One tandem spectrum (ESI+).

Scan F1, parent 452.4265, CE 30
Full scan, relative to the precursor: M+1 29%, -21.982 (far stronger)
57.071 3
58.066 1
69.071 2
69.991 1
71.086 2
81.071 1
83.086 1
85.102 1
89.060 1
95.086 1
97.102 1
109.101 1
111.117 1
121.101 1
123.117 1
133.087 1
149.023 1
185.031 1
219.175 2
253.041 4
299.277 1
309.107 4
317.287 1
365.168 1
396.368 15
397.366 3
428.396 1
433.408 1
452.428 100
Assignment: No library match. No formula scored well. Precursor loses C4H8 to 396.368. By mass alone: 133.087 C6H13O3+, 123.117 C9H15+, 109.101 C8H13+, 97.102 C7H13+, 89.060 C4H9O2+, 85.102 C6H13+, 83.086 C6H11+, 71.086 C5H11+, 69.071 C5H9+. RT = 1070 s

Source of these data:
Sample origin: Homo sapiens
Mass spectrometer: Agilent 6545 QTOF
Genotype: KDM2B knockdown (shKDM2B)
Strain: MDA-MB-231
Material: breast cancer cells
Extract: 80% methanol
Sample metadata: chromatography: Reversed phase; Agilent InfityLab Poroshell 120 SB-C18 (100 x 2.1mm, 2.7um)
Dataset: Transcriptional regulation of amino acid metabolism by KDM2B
